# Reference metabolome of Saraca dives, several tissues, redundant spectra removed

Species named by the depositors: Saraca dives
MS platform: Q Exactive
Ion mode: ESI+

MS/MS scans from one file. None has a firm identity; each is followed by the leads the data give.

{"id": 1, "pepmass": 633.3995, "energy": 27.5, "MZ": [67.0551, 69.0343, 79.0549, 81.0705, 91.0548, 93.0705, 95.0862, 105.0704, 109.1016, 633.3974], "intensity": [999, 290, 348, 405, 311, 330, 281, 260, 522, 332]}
Low-mass fragments fit 109.1016 C8H13+, 105.0704 C8H9+, 95.0862 C7H11+, 93.0705 C7H9+, 91.0548 C7H7+, 81.0705 C6H9+. Commonly read as 91.0548 (benzyl or tropylium), though other structures fit.

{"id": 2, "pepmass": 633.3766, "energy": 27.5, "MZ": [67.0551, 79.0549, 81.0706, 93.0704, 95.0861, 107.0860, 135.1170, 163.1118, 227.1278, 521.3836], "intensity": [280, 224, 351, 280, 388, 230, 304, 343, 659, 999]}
Low-mass fragments fit 163.1118 C11H15O+, 135.1170 C10H15+, 107.0860 C8H11+, 95.0861 C7H11+, 93.0704 C7H9+. Ranked ion formulas (unconfirmed): C32H58O10P+, score 0.37.

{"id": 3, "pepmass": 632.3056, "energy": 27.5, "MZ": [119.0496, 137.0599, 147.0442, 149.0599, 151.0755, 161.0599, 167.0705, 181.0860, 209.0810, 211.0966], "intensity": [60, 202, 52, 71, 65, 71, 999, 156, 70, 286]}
Low-mass fragments fit 137.0599 C8H9O2+. Ranked ion formulas (unconfirmed): C33H46NO11+, score 0.16.

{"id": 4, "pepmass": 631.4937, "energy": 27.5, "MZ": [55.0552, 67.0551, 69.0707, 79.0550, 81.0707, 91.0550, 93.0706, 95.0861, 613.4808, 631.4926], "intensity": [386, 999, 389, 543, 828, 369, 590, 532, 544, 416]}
Likely formula C39H66O6 ([M+H]+, ion C39H67O6+).
Peak formulas, by exact mass: m/z 631.4926 precursor; m/z 95.0861 C7H11+; m/z 93.0706 C7H9+; m/z 91.0550 C7H7+; m/z 81.0707 C6H9+; m/z 79.0550 C6H7+; m/z 69.0707 C5H9+; m/z 67.0551 C5H7+; m/z 55.0552 C4H7+

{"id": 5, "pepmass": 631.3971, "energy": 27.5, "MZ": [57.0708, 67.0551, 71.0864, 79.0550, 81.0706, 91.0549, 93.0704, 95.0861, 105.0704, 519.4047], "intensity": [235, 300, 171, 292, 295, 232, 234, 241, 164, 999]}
Low-mass fragments fit 105.0704 C8H9+, 95.0861 C7H11+, 93.0704 C7H9+, 91.0549 C7H7+. Commonly read as 91.0549 (benzyl or tropylium), though other structures fit.

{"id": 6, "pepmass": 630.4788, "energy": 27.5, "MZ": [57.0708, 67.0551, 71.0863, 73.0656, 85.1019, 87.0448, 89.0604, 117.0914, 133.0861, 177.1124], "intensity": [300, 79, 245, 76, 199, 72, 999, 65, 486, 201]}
Tentatively CCCCCCCCCCCOCCOCCOCCOCCOCCOCCOCCOCCOCCOCCO or a related isomer (C31H64O11, [M+NH4]+). Likely class: Organooxygen compounds.
Ranked candidates for C31H64O11 [M+NH4]+: CCCCCCCCCCCOCCOCCOCCOCCOCCOCCOCCOCCOCCOCCO: 59%; none of these: 41%
Peak formulas, by exact mass: m/z 177.1124 C8H17O4+; m/z 133.0861 C6H13O3+; m/z 117.0914 C6H13O2+; m/z 89.0604 C4H9O2+; m/z 87.0448 C4H7O2+; m/z 85.1019 C6H13+; m/z 73.0656 C4H9O+; m/z 71.0863 C5H11+; m/z 67.0551 C5H7+; m/z 57.0708 C4H9+

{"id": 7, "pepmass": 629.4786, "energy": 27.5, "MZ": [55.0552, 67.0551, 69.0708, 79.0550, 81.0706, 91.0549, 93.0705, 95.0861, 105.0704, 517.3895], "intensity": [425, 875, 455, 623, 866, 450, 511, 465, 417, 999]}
Low-mass fragments fit 105.0704 C8H9+, 95.0861 C7H11+, 93.0705 C7H9+, 91.0549 C7H7+. Commonly read as 91.0549 (benzyl or tropylium), though other structures fit.

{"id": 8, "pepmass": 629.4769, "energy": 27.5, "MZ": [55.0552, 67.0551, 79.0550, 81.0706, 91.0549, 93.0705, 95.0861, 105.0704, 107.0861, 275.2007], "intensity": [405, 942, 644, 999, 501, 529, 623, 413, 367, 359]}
Low-mass fragments fit 107.0861 C8H11+, 105.0704 C8H9+, 95.0861 C7H11+, 93.0705 C7H9+, 91.0549 C7H7+. Commonly read as 91.0549 (benzyl or tropylium), though other structures fit.
